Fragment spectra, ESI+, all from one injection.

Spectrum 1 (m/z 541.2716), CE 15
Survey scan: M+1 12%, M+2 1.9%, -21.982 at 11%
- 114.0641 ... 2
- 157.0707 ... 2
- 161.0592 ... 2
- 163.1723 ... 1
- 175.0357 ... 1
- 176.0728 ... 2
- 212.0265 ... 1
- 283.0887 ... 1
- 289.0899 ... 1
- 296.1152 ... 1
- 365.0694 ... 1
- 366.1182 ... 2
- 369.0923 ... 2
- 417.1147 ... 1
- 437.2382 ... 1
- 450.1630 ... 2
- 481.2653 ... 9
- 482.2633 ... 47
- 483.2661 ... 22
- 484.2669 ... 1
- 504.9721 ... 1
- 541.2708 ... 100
Formula candidates: C21H41N4O12+ (78% of fragment height). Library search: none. RT = 162 s

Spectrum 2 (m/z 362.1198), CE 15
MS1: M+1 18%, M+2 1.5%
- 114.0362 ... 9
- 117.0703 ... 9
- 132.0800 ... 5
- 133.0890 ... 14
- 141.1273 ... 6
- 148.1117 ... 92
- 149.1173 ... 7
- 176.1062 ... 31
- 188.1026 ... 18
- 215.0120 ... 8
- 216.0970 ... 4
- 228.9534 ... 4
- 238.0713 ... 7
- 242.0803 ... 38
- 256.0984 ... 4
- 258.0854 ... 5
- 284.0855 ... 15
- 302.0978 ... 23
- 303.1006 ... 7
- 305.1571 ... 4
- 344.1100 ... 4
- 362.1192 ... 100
Mass differences fit C2H4O2 to 302.0978. Small ions: 117.0703 C9H9+. No formula scored well. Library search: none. RT = 178 s

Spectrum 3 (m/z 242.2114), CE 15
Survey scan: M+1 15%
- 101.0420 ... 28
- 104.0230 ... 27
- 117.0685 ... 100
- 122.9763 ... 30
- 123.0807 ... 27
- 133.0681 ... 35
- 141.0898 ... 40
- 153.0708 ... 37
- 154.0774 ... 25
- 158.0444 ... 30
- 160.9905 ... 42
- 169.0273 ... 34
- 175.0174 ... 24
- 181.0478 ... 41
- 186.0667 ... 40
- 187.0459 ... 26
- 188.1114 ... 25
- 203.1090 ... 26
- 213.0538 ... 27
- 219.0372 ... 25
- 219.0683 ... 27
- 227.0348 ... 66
Ion formula probably C14H28NO2+. Much of the strong signal is not assigned to this ion. RT = 203 s

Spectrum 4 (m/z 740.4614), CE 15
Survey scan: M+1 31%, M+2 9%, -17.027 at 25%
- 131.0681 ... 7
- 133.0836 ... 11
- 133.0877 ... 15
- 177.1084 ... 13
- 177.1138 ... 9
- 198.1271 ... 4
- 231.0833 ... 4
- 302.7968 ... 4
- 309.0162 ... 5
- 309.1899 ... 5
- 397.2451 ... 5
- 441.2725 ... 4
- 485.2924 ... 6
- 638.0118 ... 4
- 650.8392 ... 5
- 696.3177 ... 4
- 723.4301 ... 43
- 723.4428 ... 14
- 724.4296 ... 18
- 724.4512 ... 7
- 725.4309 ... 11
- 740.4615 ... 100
Ion formula probably C32H70NO17+. The call may need more than this one scan. RT = 240 s

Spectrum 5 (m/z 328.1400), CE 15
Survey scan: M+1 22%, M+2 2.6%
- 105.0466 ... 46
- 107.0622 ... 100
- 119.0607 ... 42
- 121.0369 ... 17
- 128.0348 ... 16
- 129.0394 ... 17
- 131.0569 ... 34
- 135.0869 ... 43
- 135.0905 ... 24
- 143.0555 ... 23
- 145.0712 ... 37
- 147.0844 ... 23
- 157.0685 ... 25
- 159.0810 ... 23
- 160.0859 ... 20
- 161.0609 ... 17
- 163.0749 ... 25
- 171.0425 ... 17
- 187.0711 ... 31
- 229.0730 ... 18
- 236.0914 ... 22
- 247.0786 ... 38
Small ions: 128.0348 C5H6NO3+. No formula scored well. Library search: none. RT = 273 s

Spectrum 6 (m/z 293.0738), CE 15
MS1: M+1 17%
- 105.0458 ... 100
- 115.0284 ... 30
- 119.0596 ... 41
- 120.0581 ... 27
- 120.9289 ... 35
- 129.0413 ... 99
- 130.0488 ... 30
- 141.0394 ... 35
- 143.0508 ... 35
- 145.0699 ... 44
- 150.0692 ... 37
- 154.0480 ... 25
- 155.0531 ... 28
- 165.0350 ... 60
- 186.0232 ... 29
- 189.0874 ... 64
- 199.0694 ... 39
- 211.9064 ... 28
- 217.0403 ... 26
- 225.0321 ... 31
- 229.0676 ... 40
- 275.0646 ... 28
Mass differences fit H2O to 275.0646. No formula scored well. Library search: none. RT = 274 s

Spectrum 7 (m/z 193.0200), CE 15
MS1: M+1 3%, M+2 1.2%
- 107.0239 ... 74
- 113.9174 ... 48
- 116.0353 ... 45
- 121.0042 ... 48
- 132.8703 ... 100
Reads as multiply charged ion. This ion alone may not settle the call. RT = 276 s

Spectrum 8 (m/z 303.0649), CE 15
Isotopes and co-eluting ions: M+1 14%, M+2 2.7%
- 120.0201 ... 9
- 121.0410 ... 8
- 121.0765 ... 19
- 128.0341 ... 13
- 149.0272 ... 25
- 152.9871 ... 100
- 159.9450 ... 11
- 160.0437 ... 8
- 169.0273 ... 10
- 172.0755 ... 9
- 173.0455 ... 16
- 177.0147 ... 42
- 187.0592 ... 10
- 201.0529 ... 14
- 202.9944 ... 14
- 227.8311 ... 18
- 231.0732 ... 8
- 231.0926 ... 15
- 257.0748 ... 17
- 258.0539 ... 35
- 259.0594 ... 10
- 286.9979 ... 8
Formula candidates: C11H15N2O6S+ (75% of fragment height). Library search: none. RT = 277 s

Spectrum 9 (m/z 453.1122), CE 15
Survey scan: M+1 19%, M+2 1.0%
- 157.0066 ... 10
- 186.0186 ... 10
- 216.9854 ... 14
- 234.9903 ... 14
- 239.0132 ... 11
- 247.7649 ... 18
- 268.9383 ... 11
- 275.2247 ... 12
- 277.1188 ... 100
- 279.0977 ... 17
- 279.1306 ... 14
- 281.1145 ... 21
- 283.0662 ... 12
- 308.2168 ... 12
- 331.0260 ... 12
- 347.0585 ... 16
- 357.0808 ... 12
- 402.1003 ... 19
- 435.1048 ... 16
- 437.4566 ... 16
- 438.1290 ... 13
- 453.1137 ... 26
Mass differences fit H2O to 435.1048. Formula candidates: C20H22FN2O7S+ (73% of fragment height). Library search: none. RT = 284 s

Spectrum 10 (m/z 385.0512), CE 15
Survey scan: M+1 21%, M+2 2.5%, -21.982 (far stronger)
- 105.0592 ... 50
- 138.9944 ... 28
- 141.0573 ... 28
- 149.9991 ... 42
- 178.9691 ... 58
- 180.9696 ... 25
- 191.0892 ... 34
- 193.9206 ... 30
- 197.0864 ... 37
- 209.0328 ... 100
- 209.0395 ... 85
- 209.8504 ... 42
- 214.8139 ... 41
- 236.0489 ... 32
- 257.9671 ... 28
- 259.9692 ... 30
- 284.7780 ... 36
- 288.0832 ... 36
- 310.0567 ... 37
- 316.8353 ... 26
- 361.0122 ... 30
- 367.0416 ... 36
Mass differences fit H2O to 367.0416. No formula scored well. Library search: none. RT = 317 s

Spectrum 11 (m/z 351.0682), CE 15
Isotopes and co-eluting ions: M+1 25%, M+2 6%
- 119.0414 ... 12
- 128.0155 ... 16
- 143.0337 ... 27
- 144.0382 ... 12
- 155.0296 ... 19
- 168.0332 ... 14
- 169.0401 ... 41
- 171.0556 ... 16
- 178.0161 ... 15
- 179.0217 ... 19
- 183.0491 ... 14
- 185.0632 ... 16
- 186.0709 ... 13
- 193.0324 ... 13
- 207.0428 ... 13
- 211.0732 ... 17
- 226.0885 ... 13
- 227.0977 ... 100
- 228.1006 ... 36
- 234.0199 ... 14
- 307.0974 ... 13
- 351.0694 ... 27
Formula candidates: C12H19N2O6S2+ (100% of fragment height). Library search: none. RT = 393 s

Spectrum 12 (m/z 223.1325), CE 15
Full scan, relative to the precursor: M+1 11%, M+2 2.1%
- 101.9300 ... 26
- 121.0657 ... 100 "C8H9O+"
- 122.0614 ... 49
- 149.0981 ... 43
- 150.0682 ... 67
- 151.0743 ... 57 "C9H11O2+"
- 153.0527 ... 25
- 168.0738 ... 45
- 168.0789 ... 69
- 179.0830 ... 26
- 195.0996 ... 61
- 210.1264 ... 85
- 221.0859 ... 44
Ion formula probably C13H19O3+. RT = 459 s

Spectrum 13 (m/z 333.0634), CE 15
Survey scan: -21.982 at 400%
- 118.0758 ... 31
- 119.0854 ... 75 "C9H11+"
- 141.1283 ... 62
- 175.0148 ... 69
- 208.8466 ... 29
- 222.1009 ... 100
- 235.0415 ... 42
- 252.8574 ... 60
[M+Na]+ of C12H14N4O4S; best candidate, uncertain: Sulfadimethoxine, COc1cc(NS(=O)(=O)c2ccc(N)cc2)nc(OC)n1. Likely class: Benzene and substituted derivatives. This ion alone may not settle the call. RT = 536 s

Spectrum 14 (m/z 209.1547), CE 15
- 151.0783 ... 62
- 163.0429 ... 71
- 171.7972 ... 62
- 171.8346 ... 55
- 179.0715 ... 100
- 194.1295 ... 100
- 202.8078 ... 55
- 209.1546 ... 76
Ion formula probably C13H21O2+. This scan alone may not settle the call. Much of the strong signal is not assigned to this ion. The spectrum may be mixed. RT = 636 s

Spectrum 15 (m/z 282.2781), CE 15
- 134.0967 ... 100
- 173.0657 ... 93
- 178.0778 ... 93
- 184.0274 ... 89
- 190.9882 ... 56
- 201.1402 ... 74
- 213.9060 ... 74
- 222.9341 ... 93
Ion formula probably C18H36NO+. Much of the strong signal is not assigned to this ion. The spectrum may be mixed. RT = 742 s

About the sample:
Acquired on: Waters SYNAPT G2-S
